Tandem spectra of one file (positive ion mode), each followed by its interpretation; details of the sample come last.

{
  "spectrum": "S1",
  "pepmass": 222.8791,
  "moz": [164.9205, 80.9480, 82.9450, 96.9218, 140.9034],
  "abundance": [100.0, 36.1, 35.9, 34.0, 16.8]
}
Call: Reads as inorganic or metal-containing ion. Retention 0.6 min.

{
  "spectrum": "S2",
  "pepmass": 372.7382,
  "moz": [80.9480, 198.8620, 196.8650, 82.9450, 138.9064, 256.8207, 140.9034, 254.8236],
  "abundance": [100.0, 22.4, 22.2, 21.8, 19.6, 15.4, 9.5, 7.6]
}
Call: Reads as inorganic or metal-containing ion. Retention 0.7 min.

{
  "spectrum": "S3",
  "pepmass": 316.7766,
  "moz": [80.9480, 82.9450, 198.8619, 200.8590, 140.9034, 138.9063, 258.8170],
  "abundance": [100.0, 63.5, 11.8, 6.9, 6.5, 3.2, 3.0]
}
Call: Reads as inorganic or metal-containing ion. Retention 0.7 min.

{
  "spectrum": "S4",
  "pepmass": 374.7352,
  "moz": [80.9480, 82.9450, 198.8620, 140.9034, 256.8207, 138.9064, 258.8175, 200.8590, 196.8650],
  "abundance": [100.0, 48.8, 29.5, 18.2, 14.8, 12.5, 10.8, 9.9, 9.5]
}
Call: Reads as inorganic or metal-containing ion. Retention 0.7 min.

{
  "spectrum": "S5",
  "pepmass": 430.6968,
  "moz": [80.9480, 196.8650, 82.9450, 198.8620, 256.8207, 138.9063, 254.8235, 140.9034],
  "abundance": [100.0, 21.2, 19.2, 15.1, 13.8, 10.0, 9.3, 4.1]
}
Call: Reads as inorganic or metal-containing ion. Retention 0.7 min.

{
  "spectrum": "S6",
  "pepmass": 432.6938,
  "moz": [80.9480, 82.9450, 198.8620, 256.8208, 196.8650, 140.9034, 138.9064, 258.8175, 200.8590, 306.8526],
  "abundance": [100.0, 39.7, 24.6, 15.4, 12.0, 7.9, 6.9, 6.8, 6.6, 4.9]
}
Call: Reads as inorganic or metal-containing ion. Retention 0.7 min.

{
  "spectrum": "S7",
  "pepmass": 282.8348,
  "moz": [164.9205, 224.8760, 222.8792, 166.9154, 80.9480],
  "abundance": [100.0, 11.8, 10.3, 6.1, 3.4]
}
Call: Reads as inorganic or metal-containing ion. Retention 0.7 min.

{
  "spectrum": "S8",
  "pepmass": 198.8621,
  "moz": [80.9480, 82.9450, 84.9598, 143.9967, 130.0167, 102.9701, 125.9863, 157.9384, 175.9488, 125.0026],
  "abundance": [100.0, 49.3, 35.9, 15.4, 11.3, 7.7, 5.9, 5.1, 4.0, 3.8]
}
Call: Reads as inorganic or metal-containing ion. Retention 0.8 min.

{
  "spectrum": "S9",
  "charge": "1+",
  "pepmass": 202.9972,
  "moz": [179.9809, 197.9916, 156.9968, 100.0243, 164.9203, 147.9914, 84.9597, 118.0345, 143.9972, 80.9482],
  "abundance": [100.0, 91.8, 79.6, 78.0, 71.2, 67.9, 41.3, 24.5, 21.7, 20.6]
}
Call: Unassigned. Retention 0.8 min.

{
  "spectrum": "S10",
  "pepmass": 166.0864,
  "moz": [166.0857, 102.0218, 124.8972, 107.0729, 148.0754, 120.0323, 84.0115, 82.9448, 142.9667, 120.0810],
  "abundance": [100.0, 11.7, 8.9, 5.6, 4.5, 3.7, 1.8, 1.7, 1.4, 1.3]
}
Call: Ion formula C9H12NO2+; adduct and structure open. A better scan would help confirm this. Retention 0.9 min.

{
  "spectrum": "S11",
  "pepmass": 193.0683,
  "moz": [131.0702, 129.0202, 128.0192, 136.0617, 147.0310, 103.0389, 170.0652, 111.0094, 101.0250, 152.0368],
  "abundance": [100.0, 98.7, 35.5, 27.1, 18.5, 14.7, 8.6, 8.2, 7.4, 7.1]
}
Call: Unknown. Retention 0.9 min.

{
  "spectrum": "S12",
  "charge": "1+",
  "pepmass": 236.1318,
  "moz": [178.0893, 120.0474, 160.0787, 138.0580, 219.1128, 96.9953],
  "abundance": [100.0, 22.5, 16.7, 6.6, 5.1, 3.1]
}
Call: Ranked ion formulas (unconfirmed): C10H22NO3S+ (score 0.49, explains 54%). Retention 0.9 min.

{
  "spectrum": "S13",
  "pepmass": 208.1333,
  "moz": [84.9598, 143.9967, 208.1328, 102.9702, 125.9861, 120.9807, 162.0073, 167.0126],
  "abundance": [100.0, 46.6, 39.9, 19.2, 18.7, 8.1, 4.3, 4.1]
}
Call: Tentative composition C12H18NO2+. The call may need more than this one scan. Some main peaks are unassigned, so the spectrum may be mixed. Retention 1.0 min.

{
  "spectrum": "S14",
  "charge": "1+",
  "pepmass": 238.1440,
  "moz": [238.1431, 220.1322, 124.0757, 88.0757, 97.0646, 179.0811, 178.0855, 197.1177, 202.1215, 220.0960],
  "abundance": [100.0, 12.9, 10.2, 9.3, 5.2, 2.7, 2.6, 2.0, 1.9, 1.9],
  "ion": ["precursor", "C13H18NO2+ loss of H2O", "C7H10NO+", "C4H10NO+", "C6H9O+", "", "C10H12NO2+ loss of C3H8O", "C11H17O3+ loss of C2H3N", "C13H16NO+ loss of 2 H2O", ""]
}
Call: Ion C13H20NO3+, likely [M+H]+ of C13H19NO3; structure open. Retention 1.1 min.
Candidates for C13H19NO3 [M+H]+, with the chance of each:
  6-(3-hydroxy-N-methylanilino)hexanoic acid, CN(CCCCCC(=O)O)c1cccc(O)c1 0.07
  6-(4-methoxyanilino)hexanoic acid, COc1ccc(NCCCCCC(=O)O)cc1 0.07
  other 0.86

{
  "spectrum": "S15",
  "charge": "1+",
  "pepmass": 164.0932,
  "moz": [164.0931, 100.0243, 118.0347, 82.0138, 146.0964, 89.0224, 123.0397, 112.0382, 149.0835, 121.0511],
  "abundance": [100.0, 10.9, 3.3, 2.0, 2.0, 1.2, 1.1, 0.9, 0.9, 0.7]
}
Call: Ion formula C7H10N5+; adduct and structure open. Retention 1.2 min.

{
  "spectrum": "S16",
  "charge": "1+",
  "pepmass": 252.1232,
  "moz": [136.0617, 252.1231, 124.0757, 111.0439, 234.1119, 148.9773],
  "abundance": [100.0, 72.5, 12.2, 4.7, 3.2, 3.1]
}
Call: Ion formula C13H18NO4+; adduct and structure open. A better scan would help confirm this. Retention 1.2 min.

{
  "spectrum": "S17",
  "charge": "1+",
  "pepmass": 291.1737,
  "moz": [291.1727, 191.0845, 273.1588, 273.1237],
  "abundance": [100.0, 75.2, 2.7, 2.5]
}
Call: Ranked ion formulas (unconfirmed): C13H27N2O3S+ (score 0.74, explains 56%). Top candidate: [M+H]+ of C13H26N2O3S. Retention 1.3 min.

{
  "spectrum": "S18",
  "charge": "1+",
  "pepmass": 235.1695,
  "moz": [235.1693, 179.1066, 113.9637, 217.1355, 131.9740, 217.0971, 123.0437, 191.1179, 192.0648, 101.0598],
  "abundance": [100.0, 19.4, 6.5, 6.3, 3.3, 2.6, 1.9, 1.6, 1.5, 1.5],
  "ion": ["precursor", "C11H15O2+ loss of C4H8", "", "", "", "", "C7H7O2+", "", "", "C5H9O2+"]
}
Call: Ion C15H23O2+, likely [M+H]+ of C15H22O2; structure open. Retention 1.3 min.

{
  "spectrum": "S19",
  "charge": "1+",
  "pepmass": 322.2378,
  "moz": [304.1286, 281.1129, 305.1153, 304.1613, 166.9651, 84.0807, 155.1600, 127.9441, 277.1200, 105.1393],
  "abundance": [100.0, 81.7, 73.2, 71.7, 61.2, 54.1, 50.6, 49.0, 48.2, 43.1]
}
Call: Tentative composition C19H32NO3+. Retention 1.4 min.

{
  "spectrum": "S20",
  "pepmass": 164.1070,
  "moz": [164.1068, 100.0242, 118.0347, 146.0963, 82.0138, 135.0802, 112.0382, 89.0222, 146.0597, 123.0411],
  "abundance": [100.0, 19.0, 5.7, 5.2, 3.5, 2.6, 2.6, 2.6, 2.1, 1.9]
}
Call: Ion C10H14NO+, likely [M+H]+ of C10H13NO; structure open. Retention 1.5 min.

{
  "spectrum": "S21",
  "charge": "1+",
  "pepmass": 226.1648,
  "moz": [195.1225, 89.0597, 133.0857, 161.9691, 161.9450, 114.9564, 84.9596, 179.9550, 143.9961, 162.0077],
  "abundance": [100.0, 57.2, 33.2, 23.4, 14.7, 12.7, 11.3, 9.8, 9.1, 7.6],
  "ion": ["C8H19O5+ loss of CH5N", "C4H9O2+", "C6H13O3+ loss of C3H11NO2", "", "", "", "", "", "", ""]
}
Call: Tentative composition C9H24NO5+. The call may need more than this one scan. Retention 1.6 min.
Candidates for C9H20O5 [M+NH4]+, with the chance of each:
  COCCOCCOCCOCCO 0.47
  other 0.53

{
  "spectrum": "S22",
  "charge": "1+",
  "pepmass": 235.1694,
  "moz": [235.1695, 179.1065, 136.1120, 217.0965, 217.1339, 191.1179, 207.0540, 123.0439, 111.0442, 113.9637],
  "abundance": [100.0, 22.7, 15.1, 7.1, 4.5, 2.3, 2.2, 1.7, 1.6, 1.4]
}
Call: Ion formula C15H23O2+; adduct and structure open. Retention 1.8 min.

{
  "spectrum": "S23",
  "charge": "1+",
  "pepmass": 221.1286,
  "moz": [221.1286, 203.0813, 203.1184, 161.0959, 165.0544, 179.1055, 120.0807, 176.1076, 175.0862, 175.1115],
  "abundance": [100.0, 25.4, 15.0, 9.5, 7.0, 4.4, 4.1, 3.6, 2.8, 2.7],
  "ion": ["precursor", "", "C12H15N2O+ loss of H2O", "C11H13O+ loss of CH4N2O", "", "C11H15O2+ loss of CH2N2", "C8H10N+", "C11H14NO+ loss of CH3NO", "C10H11N2O+ loss of C2H6O", ""]
}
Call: Tentative composition C12H17N2O2+. The call may need more than this one scan. Retention 2.0 min.

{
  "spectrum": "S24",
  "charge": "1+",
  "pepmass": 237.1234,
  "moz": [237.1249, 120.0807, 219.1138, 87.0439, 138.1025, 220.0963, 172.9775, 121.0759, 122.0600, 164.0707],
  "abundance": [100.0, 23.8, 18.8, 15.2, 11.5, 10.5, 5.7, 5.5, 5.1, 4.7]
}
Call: Mass differences fit NH3 to 220.0963, H2O to 219.1138. Low-mass fragments fit 122.0600 C7H8NO+, 121.0759 C7H9N2+, 120.0807 C8H10N+, 87.0439 C4H7O2+. Possible markers: 120.0807 (phenylalanine immonium). Retention 2.0 min.

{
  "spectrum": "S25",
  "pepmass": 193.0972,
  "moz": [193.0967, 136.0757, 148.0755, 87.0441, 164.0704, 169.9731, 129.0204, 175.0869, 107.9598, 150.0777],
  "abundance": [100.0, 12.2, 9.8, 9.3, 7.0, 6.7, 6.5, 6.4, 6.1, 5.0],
  "ion": ["precursor", "C8H10NO+ loss of C2H3NO", "C9H10NO+ loss of CH3NO", "C4H7O2+", "C9H10NO2+ loss of CH3N", "", "", "C10H11N2O+ loss of H2O", "", "C8H10N2O+•"]
}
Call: Ion C10H13N2O2+, likely [M+H]+ of C10H12N2O2; structure open. Retention 2.0 min.

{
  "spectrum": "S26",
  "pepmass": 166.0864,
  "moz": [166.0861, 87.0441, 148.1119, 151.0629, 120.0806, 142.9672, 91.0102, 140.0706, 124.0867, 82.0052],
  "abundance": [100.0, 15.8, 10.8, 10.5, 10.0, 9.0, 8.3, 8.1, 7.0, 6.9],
  "ion": ["precursor", "C4H7O2+ loss of C5H5N", "", "C8H9NO2+•", "C8H10N+ loss of CH2O2", "", "", "C7H10NO2+ loss of C2H2", "", "C4H2O2+•"]
}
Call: Ion C9H12NO2+, likely [M+H]+ of C9H11NO2; structure open. Retention 2.0 min.

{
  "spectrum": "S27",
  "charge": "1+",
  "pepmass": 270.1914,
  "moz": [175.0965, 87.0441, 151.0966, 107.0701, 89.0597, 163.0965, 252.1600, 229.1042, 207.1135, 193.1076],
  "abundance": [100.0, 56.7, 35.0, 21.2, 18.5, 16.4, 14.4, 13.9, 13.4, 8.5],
  "ion": ["C8H15O4+ loss of C3H13NO2", "C4H7O2+", "C6H15O4+", "C4H11O3+", "C4H9O2+", "", "", "", "", "C8H17O5+ loss of C3H11NO"]
}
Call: Ion C11H28NO6+, likely [M+NH4]+ of C11H24O6; structure open. Retention 2.1 min.

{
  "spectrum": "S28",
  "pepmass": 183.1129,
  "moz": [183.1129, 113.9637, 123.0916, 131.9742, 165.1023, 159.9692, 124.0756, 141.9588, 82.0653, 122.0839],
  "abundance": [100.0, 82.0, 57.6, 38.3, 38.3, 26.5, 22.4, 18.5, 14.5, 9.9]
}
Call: Tentative composition C9H15N2O2+. Retention 2.1 min.

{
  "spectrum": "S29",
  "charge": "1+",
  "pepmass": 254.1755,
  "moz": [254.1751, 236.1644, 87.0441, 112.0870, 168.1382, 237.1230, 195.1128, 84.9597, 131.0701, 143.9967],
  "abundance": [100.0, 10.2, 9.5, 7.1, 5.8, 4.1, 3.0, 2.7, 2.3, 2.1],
  "ion": ["precursor", "C14H22NO2+ loss of H2O", "C4H7O2+", "", "C10H18NO+ loss of C4H6O2", "", "", "", "C6H11O3+", ""]
}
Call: Tentative composition C14H24NO3+. A better scan would help confirm this. Retention 2.3 min.

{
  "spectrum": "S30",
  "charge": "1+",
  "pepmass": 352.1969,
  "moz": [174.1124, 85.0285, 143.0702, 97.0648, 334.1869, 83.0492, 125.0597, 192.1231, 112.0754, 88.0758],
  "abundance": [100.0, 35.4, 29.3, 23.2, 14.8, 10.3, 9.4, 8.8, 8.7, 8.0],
  "ion": ["C8H16NO3+", "C4H5O2+", "C7H11O3+", "C6H9O+", "", "C5H7O+", "C7H9O2+", "C8H18NO4+", "C6H10NO+", "C4H10NO+"]
}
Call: Ion C15H30NO8+, likely [M+H]+ of C15H29NO8; structure open. Retention 2.4 min.

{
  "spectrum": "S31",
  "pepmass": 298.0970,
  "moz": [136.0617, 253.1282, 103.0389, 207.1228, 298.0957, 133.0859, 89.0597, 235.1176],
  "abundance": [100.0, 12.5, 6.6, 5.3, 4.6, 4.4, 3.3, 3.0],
  "ion": ["C5H6N5+", "", "C4H7O3+", "", "precursor", "", "", ""]
}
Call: [M+H]+ of C11H15N5O3S; best candidate, uncertain: 5'-methylthioadenosine, CSCC1OC(n2cnc3c(N)ncnc32)C(O)C1O. Likely class: 5'-deoxyribonucleosides. Retention 2.5 min.
Candidates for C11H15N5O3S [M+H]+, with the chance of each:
  5'-methylthioadenosine, CSCC1OC(n2cnc3c(N)ncnc32)C(O)C1O 0.64
  CSCC1OCC(O)(n2cnc3c(N)ncnc32)C1O 0.04
  other 0.32

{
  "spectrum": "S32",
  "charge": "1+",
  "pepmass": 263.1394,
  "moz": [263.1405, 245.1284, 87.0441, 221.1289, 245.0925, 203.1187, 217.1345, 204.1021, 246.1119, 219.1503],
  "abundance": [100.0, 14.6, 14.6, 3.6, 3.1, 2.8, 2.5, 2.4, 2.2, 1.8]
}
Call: Mass differences fit H2O to 245.1284, C2H2O to 221.1289, CH2O2 to 217.1345, C2H4O2 to 203.1187. Ranked ion formulas (unconfirmed): C14H19N2O3+ (score 0.94, explains 48%). Top candidate: [M+H]+ of C14H18N2O3. If C14H19N2O3+: assigned ions: 246.1119 C14H16NO3+, 245.1284 C14H17N2O2+, 221.1289 C12H17N2O2+, 204.1021 C12H14NO2+, 87.0441 C4H7O2+. Retention 2.7 min.

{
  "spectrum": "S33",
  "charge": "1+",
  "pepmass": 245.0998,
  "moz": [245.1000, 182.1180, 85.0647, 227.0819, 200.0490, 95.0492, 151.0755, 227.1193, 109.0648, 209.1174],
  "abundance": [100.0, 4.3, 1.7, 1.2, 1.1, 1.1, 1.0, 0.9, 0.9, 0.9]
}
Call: Ion formula C9H18NaO6+; adduct and structure open. This ion alone may not settle the call. Retention 2.8 min.

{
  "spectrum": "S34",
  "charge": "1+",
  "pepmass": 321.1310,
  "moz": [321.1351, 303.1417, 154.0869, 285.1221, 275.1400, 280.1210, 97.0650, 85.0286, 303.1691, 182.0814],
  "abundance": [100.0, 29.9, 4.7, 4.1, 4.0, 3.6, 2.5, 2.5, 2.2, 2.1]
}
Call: Low-mass fragments fit 97.0650 C6H9O+, 85.0286 C4H5O2+. Retention 2.9 min.

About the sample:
Source given for the study: environmental samples
Instrument: Q Exactive
Preparation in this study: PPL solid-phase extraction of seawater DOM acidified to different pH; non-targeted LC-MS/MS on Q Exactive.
Run details: extract: PPL solid-phase extraction at pH 6; treatment: sample pH 6 before extraction; material: seawater dissolved organic matter; setting: coastal pier, seawater
Data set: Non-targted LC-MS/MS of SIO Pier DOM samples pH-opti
Keywords: DOM, non-targted metabolomics, San Diego, Ocean
Accession: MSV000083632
